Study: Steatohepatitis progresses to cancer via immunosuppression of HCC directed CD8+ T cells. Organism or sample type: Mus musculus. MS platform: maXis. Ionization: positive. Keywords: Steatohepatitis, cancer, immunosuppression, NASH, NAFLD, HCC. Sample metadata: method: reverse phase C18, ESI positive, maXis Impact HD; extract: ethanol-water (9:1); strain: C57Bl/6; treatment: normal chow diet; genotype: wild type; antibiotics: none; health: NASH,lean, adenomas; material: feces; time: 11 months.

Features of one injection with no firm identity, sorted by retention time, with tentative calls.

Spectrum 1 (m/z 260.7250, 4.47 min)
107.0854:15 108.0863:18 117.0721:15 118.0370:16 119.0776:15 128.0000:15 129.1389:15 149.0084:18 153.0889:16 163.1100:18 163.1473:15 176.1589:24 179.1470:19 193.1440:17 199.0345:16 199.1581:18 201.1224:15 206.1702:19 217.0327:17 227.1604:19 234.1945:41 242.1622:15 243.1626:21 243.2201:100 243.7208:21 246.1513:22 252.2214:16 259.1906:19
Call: No annotation.

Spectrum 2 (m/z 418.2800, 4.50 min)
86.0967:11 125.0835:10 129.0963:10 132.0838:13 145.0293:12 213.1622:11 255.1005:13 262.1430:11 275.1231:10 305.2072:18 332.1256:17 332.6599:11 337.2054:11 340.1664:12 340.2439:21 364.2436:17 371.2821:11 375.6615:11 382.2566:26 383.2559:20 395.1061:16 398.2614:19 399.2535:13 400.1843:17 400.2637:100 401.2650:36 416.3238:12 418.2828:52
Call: Precursor loses 2 H2O to 382.2566. Low-mass fragments fit 86.0967 C5H12N+.

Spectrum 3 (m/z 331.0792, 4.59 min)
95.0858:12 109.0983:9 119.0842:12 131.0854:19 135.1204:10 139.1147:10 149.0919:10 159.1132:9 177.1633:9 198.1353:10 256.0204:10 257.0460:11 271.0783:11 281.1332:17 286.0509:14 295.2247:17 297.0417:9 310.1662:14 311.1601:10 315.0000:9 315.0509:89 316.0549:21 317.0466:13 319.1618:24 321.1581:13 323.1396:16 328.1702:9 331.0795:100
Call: Ion formula probably C17H15O7+.

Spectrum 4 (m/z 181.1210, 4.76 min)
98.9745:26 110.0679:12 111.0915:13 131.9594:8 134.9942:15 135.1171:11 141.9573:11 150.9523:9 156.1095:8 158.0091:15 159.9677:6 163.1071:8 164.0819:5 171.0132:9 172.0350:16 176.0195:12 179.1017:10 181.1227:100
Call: Ion formula probably C11H17O2+.

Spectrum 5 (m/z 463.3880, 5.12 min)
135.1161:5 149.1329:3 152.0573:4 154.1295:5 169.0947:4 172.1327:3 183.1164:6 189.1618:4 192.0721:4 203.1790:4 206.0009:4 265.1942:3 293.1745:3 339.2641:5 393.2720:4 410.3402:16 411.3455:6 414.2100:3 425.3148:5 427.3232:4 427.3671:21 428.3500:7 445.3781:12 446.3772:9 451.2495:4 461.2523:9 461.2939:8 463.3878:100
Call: Ion formula probably C28H51N2O3+.

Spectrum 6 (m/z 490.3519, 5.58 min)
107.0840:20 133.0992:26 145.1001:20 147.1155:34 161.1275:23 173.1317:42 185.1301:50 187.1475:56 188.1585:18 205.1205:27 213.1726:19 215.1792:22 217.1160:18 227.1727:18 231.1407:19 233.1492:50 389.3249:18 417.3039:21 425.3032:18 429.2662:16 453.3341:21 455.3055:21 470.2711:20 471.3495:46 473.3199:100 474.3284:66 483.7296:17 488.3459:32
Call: Ion formula probably C29H48NO5+.
Peak formulas, by exact mass: 107.0840: C8H11+ | 133.0992: C10H13+ | 145.1001: C11H13+ | 147.1155: C11H15+ | 173.1317: C13H17+ | 185.1301: C14H17+ | 187.1475: C14H19+ | 205.1205: C13H17O2+ | 215.1792: C16H23+ | 233.1492: C15H21O2+ | 425.3032: C28H41O3+ (loss of CH7NO2) | 473.3199: C29H45O5+ (loss of NH3)

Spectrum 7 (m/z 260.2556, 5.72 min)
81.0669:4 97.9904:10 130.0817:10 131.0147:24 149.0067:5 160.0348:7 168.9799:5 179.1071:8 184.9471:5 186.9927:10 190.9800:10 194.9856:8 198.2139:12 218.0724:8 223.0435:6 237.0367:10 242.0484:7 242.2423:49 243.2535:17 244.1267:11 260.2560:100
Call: Ion formula probably C15H34NO2+. A better scan would help confirm this.

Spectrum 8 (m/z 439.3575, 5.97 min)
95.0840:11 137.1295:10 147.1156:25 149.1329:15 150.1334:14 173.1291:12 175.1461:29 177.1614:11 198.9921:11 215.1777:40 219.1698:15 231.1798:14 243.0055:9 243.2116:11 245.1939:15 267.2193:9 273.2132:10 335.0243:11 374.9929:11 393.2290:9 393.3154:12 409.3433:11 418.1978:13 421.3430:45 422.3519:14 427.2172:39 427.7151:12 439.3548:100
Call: Ion formula probably C30H47O2+.

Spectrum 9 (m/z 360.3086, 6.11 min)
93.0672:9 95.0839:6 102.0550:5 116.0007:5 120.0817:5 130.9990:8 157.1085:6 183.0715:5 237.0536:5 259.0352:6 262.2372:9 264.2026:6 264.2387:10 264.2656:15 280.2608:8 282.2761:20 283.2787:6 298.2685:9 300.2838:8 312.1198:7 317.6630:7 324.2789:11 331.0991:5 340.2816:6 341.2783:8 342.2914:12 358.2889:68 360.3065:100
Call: Ion formula probably C20H42NO4+.

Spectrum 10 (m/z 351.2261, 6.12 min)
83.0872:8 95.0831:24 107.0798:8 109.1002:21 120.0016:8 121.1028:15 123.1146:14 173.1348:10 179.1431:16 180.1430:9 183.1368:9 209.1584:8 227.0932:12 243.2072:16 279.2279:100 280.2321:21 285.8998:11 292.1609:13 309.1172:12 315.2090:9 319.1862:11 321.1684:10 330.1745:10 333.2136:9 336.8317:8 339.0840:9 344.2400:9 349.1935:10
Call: Candidate ion formulas, none certain: C19H31N2O4+ (score 0.73, explains 48%). Top candidate: [M+H]+ of C19H30N2O4. Assuming C19H31N2O4+: main product ions: 333.2136 C19H29N2O3+, 243.2072 C18H27+, 183.1368 C11H19O2+, 179.1431 C12H19O+, 123.1146 C9H15+, 109.1002 C8H13+, 107.0798 C3H11N2O2+, 95.0831 C7H11+.

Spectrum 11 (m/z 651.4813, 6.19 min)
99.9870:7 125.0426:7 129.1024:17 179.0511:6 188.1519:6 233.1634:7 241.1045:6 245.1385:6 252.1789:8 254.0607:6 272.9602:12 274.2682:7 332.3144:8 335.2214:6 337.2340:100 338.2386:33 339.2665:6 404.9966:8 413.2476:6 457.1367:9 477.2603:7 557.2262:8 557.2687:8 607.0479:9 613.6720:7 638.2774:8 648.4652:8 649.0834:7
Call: Low-mass fragments fit 129.1024 C6H13N2O+.

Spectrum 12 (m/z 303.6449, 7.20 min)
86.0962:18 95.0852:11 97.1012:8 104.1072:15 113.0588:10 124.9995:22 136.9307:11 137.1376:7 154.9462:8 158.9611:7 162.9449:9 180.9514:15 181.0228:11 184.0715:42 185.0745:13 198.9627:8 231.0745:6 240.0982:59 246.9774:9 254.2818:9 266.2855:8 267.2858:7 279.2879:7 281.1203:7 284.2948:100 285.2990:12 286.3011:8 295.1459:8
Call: Low-mass fragments fit 97.1012 C7H13+, 95.0852 C7H11+, 86.0962 C5H12N+.

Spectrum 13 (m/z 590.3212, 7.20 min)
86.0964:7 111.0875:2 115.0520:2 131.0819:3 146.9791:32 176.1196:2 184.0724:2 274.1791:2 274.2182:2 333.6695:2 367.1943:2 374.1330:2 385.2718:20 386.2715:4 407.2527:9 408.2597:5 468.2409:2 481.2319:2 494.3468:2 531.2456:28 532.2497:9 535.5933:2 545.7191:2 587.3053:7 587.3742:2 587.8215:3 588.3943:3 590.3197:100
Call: Composition C30H50NNaO7P+; not identified further.
Peak formulas, by exact mass: 86.0964: C5H12N+ | 274.1791: C17H24NO2+ | 468.2409: C22H40NNaO6P+ | 531.2456: C27H41NaO7P+ (loss of C3H9N) | 590.3197: precursor

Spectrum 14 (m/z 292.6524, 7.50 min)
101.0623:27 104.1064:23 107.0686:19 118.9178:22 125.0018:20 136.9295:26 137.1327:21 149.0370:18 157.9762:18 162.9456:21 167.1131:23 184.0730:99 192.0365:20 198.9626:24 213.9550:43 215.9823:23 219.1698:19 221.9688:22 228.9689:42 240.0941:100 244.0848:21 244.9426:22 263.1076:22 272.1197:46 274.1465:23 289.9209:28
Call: No confident match or formula.

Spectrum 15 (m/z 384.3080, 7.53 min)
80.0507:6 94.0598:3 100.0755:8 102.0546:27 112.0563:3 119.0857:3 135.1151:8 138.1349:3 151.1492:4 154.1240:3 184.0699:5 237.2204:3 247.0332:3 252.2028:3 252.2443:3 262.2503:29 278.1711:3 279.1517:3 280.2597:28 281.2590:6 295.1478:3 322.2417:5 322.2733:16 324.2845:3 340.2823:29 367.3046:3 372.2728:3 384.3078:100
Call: Ion formula probably C22H42NO4+. A better scan would help confirm this.
Peak formulas, by exact mass: 100.0755: C5H10NO+ | 102.0546: C4H8NO2+ | 119.0857: C9H11+ | 135.1151: C10H15+ | 237.2204: C16H29O+ | 262.2503: C18H32N+ | 280.2597: C18H34NO+ | 322.2733: C20H36NO2+ (loss of C2H6O2) | 324.2845: C20H38NO2+ (loss of C2H4O2) | 340.2823: C20H38NO3+ (loss of C2H4O) | 384.3078: precursor

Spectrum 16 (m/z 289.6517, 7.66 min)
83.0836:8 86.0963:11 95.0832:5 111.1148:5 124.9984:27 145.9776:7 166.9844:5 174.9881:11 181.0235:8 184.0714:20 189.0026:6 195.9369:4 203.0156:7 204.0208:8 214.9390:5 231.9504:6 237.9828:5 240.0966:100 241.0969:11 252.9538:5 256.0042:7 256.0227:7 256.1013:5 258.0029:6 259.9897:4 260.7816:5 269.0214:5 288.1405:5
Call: Low-mass fragments fit 86.0963 C5H12N+, 83.0836 C6H11+.

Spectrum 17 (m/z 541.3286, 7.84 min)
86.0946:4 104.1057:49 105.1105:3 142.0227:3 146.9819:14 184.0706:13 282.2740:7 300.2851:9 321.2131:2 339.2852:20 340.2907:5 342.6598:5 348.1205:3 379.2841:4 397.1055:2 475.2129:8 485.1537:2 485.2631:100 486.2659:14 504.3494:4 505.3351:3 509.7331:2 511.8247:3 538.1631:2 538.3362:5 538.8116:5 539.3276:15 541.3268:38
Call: Precursor loses C4H8 to 485.2631. Low-mass fragments fit 104.1057 C5H14NO+.

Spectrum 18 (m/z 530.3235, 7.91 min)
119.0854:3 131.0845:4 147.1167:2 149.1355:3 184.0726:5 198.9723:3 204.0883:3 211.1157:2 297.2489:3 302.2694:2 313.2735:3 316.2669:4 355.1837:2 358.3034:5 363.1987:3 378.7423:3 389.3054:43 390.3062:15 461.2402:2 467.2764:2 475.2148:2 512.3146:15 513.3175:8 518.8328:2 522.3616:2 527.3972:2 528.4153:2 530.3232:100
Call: Ion formula probably C27H49NO7P+.
Peak formulas, by exact mass: 119.0854: C9H11+ | 131.0845: C10H11+ | 147.1167: C11H15+ | 355.1837: C15H32O7P+ | 389.3054: C25H41O3+ | 530.3232: precursor

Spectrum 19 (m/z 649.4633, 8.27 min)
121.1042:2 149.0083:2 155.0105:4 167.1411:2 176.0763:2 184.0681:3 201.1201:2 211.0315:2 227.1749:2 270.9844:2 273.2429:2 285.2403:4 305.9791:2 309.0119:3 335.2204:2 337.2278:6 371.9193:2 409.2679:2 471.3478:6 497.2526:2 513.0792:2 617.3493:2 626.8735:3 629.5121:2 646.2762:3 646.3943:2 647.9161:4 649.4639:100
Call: No annotation.
